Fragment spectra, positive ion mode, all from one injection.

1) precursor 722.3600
DOMINANT	225.162 [C17H21+]
MAJOR	145.101 [C11H13+] / 283.207 / 285.187 / 645.312 / 722.362 [C33H56NO16+ precursor]
MINOR	169.101 / 183.116 [C14H15+] / 345.202 [C21H29O4+] / 643.338
ID: Best ion formula, uncertain: C33H56NO16+. This ion alone may not settle the call. RT 327 s.

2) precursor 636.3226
DOMINANT	199.147 [C15H19+] / 559.272 [C27H43O12+ (loss of C2H7NO2)]
MAJOR	257.189 [C18H25O+] / 259.167 [C17H23O2+] / 557.293 [C28H45O11+ (loss of CH5NO3)]
MINOR	129.068 [C10H9+] / 143.084 [C11H11+] / 200.151 / 319.192 [C22H25NO+•] / 560.273
ID: Best ion formula, uncertain: C29H50NO14+. This ion alone may not settle the call. RT 316 s.

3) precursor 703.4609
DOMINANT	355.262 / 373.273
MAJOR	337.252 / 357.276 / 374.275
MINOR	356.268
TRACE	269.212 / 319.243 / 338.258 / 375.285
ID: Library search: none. No confident formula. RT 323 s.

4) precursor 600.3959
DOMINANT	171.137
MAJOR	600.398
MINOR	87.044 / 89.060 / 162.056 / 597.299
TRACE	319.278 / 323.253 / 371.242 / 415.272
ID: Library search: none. No confident formula. By mass alone: 89.060 C4H9O2+, 87.044 C4H7O2+. RT 329 s.

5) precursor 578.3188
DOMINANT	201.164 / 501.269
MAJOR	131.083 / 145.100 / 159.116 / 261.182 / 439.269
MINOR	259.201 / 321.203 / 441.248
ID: Best ion formula, uncertain: C27H48NO12+. RT 328 s.

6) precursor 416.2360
DOMINANT	175.147 [C13H19+]
MINOR	119.084 [C9H11+] / 133.099 [C10H13+] / 176.151 / 416.233 [C23H34N3O2S+ precursor]
TRACE	91.054 [C7H7+] / 93.068 / 105.068 [C8H9+] / 134.100 / 147.117
ID: Tentatively Cc1cc(C(C)(C)C)cc(C)c1CN1CCN(c2ccc(S(N)(=O)=O)cc2)CC1 (C23H33N3O2S, [M+H]+). RT 327 s.
Chance of each structure for C23H33N3O2S [M+H]+: Cc1cc(C(C)(C)C)cc(C)c1CN1CCN(c2ccc(S(N)(=O)=O)cc2)CC1: 0.52; none of these: 0.48

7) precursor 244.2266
DOMINANT	202.215 [C12H28NO+ (loss of C2H2O)] / 244.227 [C14H30NO2+ precursor]
MINOR	87.042 / 123.115 [C9H15+] / 184.205 [C12H26N+ (loss of C2H4O2)] / 226.217
TRACE	183.150 / 203.216 / 216.095 / 223.112
ID: Ion formula C14H30NO2+; adduct and structure open. This scan alone may not settle the call. RT 316 s.

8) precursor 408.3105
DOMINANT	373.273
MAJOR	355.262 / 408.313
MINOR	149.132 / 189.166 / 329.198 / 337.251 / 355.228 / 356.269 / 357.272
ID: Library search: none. Ranked ion formulas (unconfirmed): C24H42NO4+ (score 0.63, explains 49%). Assuming C24H42NO4+: main product ions: 373.273 C24H37O3+, 355.262 C24H35O2+, 337.251 C24H33O+, 149.132 C11H17+. Neutral losses: H2O + NH3 to 373.273. RT 324 s.

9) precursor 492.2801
DOMINANT	175.147 [C13H19+]
MAJOR	415.234
MINOR	119.083 / 133.101 [C10H13+] / 176.150 / 233.189 [C16H25O+] / 355.210 [C19H31O6+] / 413.252 [C22H37O7+ (loss of CH5NO3)]
TRACE	121.100 [C9H13+] / 416.233
ID: Likely formula C23H38O10 ([M+NH4]+, ion C23H42NO10+). Class: Carboxylic acids and derivatives. RT 324 s.
Chance of each structure for C23H38O10 [M+NH4]+: (4,6,7,9-tetraacetyloxy-5-propyldecan-2-yl) acetate, CCCC(C(CC(C)OC(C)=O)OC(C)=O)C(OC(C)=O)C(CC(C)OC(C)=O)OC(C)=O: 0.09; CCCC(CC(CC(CC(CC(C)OC(C)=O)OC(C)=O)OC(C)=O)OC(C)=O)OC(C)=O (in silico): 0.05; none of these: 0.86

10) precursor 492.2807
DOMINANT	175.147 [C13H19+]
MAJOR	415.232
MINOR	119.084 [C9H11+] / 416.236
TRACE	133.100 [C10H13+] / 147.114 / 176.150 / 235.168 [C15H23O2+] / 355.211 / 492.279 [C23H42NO10+ precursor]
ID: Likely formula C23H38O10 ([M+NH4]+, ion C23H42NO10+). RT 327 s.
Chance of each structure for C23H38O10 [M+NH4]+: (4,6,7,9-tetraacetyloxy-5-propyldecan-2-yl) acetate, CCCC(C(CC(C)OC(C)=O)OC(C)=O)C(OC(C)=O)C(CC(C)OC(C)=O)OC(C)=O: 0.09; CCCC(CC(CC(CC(CC(C)OC(C)=O)OC(C)=O)OC(C)=O)OC(C)=O)OC(C)=O (in silico): 0.05; none of these: 0.86

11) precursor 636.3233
DOMINANT	199.148 [C15H19+] / 559.276
MAJOR	259.170
MINOR	129.069 [C10H9+] / 145.099 [C11H13+] / 157.101 [C12H13+] / 200.153 / 260.168 / 319.184 / 557.297
ID: Best ion formula, uncertain: C29H50NO14+. This ion alone may not settle the call. RT 315 s.

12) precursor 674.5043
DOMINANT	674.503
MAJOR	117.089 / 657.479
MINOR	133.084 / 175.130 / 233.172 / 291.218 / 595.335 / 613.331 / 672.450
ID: Best ion formula, uncertain: C33H72NO12+. This scan alone may not settle the call. RT 318 s.

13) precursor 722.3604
DOMINANT	225.163 [C17H21+] / 285.182 [C19H25O2+]
MAJOR	169.101 [C13H13+] / 345.206 [C24H27NO+•] / 357.282 / 413.265 / 645.313
MINOR	408.309 [C24H42NO4+] / 646.316 / 722.353 [C33H56NO16+ precursor]
ID: Best ion formula, uncertain: C33H56NO16+. This ion alone may not settle the call. RT 325 s.

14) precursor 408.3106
DOMINANT	355.260 [C24H35O2+ (loss of 2 H2O + NH3)]
MAJOR	149.131 [C11H17+] / 373.271 [C24H37O3+ (loss of H2O + NH3)] / 408.309 [C24H42NO4+ precursor]
MINOR	213.163 [C16H21+] / 329.202 / 337.251 [C24H33O+ (loss of H9NO3)] / 356.264 / 357.270 / 374.275
ID: Tentatively 3a,7k-chenodeoxy-cholic-acid, CC(CCC(=O)O)C1CCC2C3C(=O)CC4CC(O)CCC4(C)C3CCC12C (C24H38O4, [M+NH4]+). Class: Steroids and steroid derivatives. RT 322 s.
Chance of each structure for C24H38O4 [M+NH4]+: 3a,7k-chenodeoxy-cholic-acid, CC(CCC(=O)O)C1CCC2C3C(=O)CC4CC(O)CCC4(C)C3CCC12C: 0.58; 7alpha-hydroxy-3-oxo-5beta-cholan-24-oate, CC(CCC(=O)O)C1CCC2C3C(O)CC4CC(=O)CCC4(C)C3CCC12C: 0.11; CC(CCC(=O)O)C1CCC2C3CC(=O)C4CC(O)CCC4(C)C3CCC12C: 0.04; none of these: 0.27

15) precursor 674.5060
DOMINANT	674.504 [C33H72NO12+ precursor]
MAJOR	117.089 [C6H13O2+]
MINOR	175.131 [C9H19O3+] / 197.150 / 233.174 [C12H25O4+] / 658.477
TRACE	171.138 [C10H19O2+] / 199.146 [C15H19+] / 291.217 [C18H29NO2+•] / 657.470 [C33H69O12+ (loss of NH3)]
ID: Tentatively PPG (11), CC(O)COC(C)COC(C)COC(C)COC(C)COC(C)COC(C)COC(C)COC(C)COC(C)COC(C)CO (C33H68O12, [M+NH4]+). This scan alone may not settle the call. RT 316 s.
Chance of each structure for C33H68O12 [M+NH4]+: PPG (11), CC(O)COC(C)COC(C)COC(C)COC(C)COC(C)COC(C)COC(C)COC(C)COC(C)COC(C)CO: 0.56; none of these: 0.44

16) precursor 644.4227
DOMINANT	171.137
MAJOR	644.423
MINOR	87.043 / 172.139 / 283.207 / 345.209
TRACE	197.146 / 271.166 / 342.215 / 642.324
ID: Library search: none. No confident formula. By mass alone: 171.137 C10H19O2+, 87.043 C4H7O2+. RT 329 s.

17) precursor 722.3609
DOMINANT	225.163 [C17H21+] / 285.185 / 645.310 [C31H49O14+ (loss of C2H7NO2)]
MAJOR	345.200 / 413.268 / 646.312
MINOR	169.097 / 283.206 / 405.223 [C23H33O6+] / 665.316 [C30H51NO15+•]
ID: Best ion formula, uncertain: C33H56NO16+. This ion alone may not settle the call. RT 326 s.

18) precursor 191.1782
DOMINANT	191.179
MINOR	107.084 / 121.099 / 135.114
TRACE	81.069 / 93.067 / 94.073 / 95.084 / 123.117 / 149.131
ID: Ion formula C14H23+; adduct and structure open. This scan alone may not settle the call. RT 320 s.

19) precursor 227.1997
DOMINANT	191.178 [C14H23+ (loss of 2 H2O)] / 209.188 [C14H25O+ (loss of H2O)]
MAJOR	135.115
MINOR	83.085 [C6H11+] / 95.084 [C7H11+] / 121.100 [C9H13+] / 125.095 [C8H13O+] / 139.110 [C9H15O+ (loss of C5H12O)] / 153.127 [C10H17O+ (loss of C4H10O)] / 227.199 [C14H27O2+ precursor]
ID: Tentatively delta-Tetradecalactone, CCCCCCCCCC1CCCC(=O)O1 or a related isomer (C14H26O2, [M+H]+). Class: Lactones. RT 319 s.
Chance of each structure for C14H26O2 [M+H]+: delta-Tetradecalactone, CCCCCCCCCC1CCCC(=O)O1: 0.36; gamma-Tetradecalactone, CCCCCCCCCCC1CCC(=O)O1: 0.07; 8-heptyloxocan-2-one, CCCCCCCC1CCCCCC(=O)O1: 0.04; none of these: 0.53

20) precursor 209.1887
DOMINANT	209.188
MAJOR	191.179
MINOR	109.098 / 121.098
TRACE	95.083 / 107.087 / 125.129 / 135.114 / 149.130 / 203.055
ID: Ion formula C14H25O+; adduct and structure open. This scan alone may not settle the call. RT 317 s.

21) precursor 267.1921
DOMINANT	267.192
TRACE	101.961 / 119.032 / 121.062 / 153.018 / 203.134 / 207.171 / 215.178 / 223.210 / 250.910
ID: Ion formula C14H28NaO3+; adduct and structure open. This ion alone may not settle the call. RT 318 s.

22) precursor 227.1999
DOMINANT	191.179 [C14H23+ (loss of 2 H2O)] / 209.188 [C14H25O+ (loss of H2O)]
MAJOR	81.069 [C6H9+] / 111.115 [C8H15+] / 121.100 [C9H13+] / 125.095 [C8H13O+] / 135.114 / 153.126 [C10H17O+ (loss of C4H10O)] / 227.201 [C14H27O2+ precursor]
MINOR	83.083
ID: Tentatively delta-Tetradecalactone, CCCCCCCCCC1CCCC(=O)O1 or a related isomer (C14H26O2, [M+H]+). RT 317 s.
Chance of each structure for C14H26O2 [M+H]+: delta-Tetradecalactone, CCCCCCCCCC1CCCC(=O)O1: 0.36; gamma-Tetradecalactone, CCCCCCCCCCC1CCC(=O)O1: 0.07; 8-heptyloxocan-2-one, CCCCCCCC1CCCCCC(=O)O1: 0.04; none of these: 0.53

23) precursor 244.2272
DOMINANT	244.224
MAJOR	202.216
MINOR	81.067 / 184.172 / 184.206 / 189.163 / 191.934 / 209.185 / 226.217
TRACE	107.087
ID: Likely formula C14H29NO2 ([M+H]+, ion C14H30NO2+). RT 317 s.

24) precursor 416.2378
DOMINANT	175.147 [C13H19+]
MINOR	119.084 [C9H11+] / 133.102 / 176.151
TRACE	85.065 / 91.053 / 93.070 / 95.082 / 107.083 / 147.116 [C11H15+]
ID: Tentatively Cc1cc(C(C)(C)C)cc(C)c1CN1CCN(c2ccc(S(N)(=O)=O)cc2)CC1 (C23H33N3O2S, [M+H]+). RT 325 s.
Chance of each structure for C23H33N3O2S [M+H]+: Cc1cc(C(C)(C)C)cc(C)c1CN1CCN(c2ccc(S(N)(=O)=O)cc2)CC1: 0.52; none of these: 0.48

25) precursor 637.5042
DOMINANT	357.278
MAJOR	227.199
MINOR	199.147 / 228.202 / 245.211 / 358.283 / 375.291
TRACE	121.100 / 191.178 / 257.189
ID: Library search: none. No confident formula. By mass alone: 121.100 C9H13+. RT 321 s.

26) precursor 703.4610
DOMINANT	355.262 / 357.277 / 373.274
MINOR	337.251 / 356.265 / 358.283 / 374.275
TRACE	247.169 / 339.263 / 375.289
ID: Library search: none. No confident formula. RT 322 s.

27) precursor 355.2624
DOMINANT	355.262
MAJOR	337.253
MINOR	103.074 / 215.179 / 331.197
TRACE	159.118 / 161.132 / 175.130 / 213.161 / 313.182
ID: Ion formula C24H35O2+; adduct and structure open. RT 323 s.

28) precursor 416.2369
DOMINANT	175.147 [C13H19+]
MINOR	119.084 [C9H11+] / 133.099 [C10H13+] / 176.150 / 416.238 [C23H34N3O2S+ precursor]
TRACE	81.069 [C6H9+] / 117.069 [C9H9+] / 131.085 [C10H11+] / 147.116 [C11H15+] / 193.154
ID: Tentatively Cc1cc(C(C)(C)C)cc(C)c1CN1CCN(c2ccc(S(N)(=O)=O)cc2)CC1 (C23H33N3O2S, [M+H]+). RT 328 s.
Chance of each structure for C23H33N3O2S [M+H]+: Cc1cc(C(C)(C)C)cc(C)c1CN1CCN(c2ccc(S(N)(=O)=O)cc2)CC1: 0.51; none of these: 0.49

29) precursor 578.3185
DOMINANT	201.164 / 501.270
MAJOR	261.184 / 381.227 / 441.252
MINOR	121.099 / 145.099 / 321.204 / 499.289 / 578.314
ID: Best ion formula, uncertain: C27H48NO12+. RT 327 s.

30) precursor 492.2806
DOMINANT	175.147 [C13H19+]
MAJOR	415.232 [C21H35O8+ (loss of C2H7NO2)]
MINOR	176.151 / 355.212 [C22H29NO3+•] / 416.236
TRACE	119.085 [C9H11+] / 133.100 [C10H13+] / 233.186 / 353.232 / 413.248 [C22H37O7+ (loss of CH5NO3)]
ID: Likely formula C23H38O10 ([M+NH4]+, ion C23H42NO10+). RT 325 s.
Chance of each structure for C23H38O10 [M+NH4]+: (4,6,7,9-tetraacetyloxy-5-propyldecan-2-yl) acetate, CCCC(C(CC(C)OC(C)=O)OC(C)=O)C(OC(C)=O)C(CC(C)OC(C)=O)OC(C)=O: 0.09; CCCC(CC(CC(CC(CC(C)OC(C)=O)OC(C)=O)OC(C)=O)OC(C)=O)OC(C)=O (in silico): 0.05; none of these: 0.86

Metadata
Organism or sample type: Homo sapiens
Acquired on: maXis impact HD
Study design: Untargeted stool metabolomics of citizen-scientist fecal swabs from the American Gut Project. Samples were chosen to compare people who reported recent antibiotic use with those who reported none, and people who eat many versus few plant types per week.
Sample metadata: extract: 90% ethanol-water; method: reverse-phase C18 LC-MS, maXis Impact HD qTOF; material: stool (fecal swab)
Study: American Gut Phase 1 - Metabolomics
Keywords: human, stool, fecal, metabolome
MassIVE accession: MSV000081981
